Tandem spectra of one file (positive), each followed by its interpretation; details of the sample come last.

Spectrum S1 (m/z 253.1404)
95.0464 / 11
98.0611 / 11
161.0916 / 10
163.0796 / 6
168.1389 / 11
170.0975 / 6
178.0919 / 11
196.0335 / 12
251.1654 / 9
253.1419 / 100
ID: Fragments with one fitting formula: 161.0916 C6H13N2O3+. tR 2.4 min.

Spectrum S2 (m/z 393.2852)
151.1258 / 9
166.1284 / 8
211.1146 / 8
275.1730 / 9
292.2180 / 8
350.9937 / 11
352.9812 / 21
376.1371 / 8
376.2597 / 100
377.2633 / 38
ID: Ion formula probably C21H37N4O3+. (p = 0.57). tR 2.6 min.
Fragment ions: m/z 275.1730 C16H23N2O2+ (loss of C5H14N2O); m/z 376.2597 C21H34N3O3+ (loss of NH3)

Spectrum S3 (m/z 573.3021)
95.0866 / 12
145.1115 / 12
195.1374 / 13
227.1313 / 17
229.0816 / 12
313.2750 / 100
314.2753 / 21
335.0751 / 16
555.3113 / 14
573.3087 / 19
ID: Tentatively the lipid LPI 16:0 (C25H49O12P, [M+H]+). (p = 0.58). tR 2.8 min.
Fragment ions: m/z 95.0866 C7H11+; m/z 195.1374 C12H19O2+; m/z 229.0816 C7H18O6P+; m/z 313.2750 C19H37O3+; m/z 335.0751 C9H20O11P+; m/z 573.3087 precursor

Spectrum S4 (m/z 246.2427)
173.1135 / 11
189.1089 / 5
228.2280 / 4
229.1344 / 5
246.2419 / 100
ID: Ion formula probably C14H32NO2+. tR 2.4 min.

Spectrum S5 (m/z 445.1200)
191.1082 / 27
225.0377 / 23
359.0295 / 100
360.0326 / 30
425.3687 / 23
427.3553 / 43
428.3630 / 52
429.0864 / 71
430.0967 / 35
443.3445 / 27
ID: Unknown. tR 3.3 min.

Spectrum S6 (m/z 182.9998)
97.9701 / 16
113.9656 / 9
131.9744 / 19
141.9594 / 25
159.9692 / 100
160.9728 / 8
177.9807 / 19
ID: Likely inorganic or metal-containing ion. (p = 0.80). tR 4.4 min.

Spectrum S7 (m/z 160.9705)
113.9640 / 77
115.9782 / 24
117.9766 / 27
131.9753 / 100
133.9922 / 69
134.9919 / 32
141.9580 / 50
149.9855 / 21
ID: Likely inorganic or metal-containing ion. (p = 0.80). tR 4.3 min.

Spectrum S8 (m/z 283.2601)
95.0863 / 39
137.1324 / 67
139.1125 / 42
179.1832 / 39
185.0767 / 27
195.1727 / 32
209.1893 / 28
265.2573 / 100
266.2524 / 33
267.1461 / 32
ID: No confident match or formula. tR 2.9 min.

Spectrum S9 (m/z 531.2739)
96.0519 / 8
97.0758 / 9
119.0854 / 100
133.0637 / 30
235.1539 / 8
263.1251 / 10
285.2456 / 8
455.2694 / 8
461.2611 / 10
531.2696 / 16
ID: Fragments with one fitting formula: 119.0854 C9H11+, 97.0758 C5H9N2+. tR 3.0 min.

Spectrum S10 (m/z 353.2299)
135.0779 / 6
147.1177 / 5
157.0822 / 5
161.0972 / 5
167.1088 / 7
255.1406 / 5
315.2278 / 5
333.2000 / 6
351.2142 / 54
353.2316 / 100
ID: Fragments with one fitting formula: 147.1177 C11H15+. tR 2.5 min.

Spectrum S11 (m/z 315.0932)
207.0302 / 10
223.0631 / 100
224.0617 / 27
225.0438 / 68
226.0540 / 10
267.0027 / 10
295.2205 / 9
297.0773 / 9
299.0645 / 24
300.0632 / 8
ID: Likely siloxane background ion. A better scan would help confirm this. (p = 0.93). tR 2.7 min.

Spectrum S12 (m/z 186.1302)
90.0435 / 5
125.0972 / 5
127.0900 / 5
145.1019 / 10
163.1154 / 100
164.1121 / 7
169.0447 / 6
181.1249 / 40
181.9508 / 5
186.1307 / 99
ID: Fragments with one fitting formula: 145.1019 C11H13+. tR 6.4 min.

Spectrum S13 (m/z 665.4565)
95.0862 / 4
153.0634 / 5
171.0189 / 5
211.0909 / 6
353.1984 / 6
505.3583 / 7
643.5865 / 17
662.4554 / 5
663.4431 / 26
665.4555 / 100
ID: Fragments with one fitting formula: 95.0862 C7H11+. tR 3.4 min.

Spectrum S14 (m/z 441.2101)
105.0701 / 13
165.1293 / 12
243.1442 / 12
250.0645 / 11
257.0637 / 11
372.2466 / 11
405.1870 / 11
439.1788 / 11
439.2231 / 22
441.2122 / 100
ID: Precursor loses 2 H2O to 405.1870. Fragments with one fitting formula: 105.0701 C8H9+. tR 2.4 min.

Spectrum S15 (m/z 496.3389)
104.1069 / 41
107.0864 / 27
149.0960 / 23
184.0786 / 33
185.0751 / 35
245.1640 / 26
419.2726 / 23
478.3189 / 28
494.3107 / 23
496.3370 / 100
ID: Ion formula C24H51NO7P+; adduct and structure open. A better scan would help confirm this. tR 2.8 min.

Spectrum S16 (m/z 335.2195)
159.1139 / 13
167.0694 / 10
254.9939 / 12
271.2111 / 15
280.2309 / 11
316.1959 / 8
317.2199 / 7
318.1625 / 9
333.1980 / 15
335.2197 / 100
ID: Ion formula probably C20H31O4+. The call may need more than this one scan. tR 2.6 min.

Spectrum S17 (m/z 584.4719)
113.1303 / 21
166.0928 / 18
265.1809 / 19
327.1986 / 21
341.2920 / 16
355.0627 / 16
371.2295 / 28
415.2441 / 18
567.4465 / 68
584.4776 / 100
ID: Ion formula probably C30H66NO9+. tR 3.1 min.

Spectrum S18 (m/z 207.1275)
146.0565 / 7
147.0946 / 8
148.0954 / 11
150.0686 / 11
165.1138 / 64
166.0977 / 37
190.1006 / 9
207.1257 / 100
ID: Precursor loses NH3 to 190.1006. tR 7.3 min.

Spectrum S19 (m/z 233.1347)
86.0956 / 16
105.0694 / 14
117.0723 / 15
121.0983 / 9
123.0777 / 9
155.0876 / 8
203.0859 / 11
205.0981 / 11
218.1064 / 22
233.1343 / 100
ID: Possibly a dimer of the ion at 117.0723. Precursor loses C6H6 to 155.0876. Fragments with one fitting formula: 105.0694 C8H9+, 86.0956 C5H12N+. tR 2.4 min.

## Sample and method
Acquired on: maXis
Run details: run type: blank
Title: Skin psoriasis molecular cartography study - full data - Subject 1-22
Keywords: Skin, Psoriasis
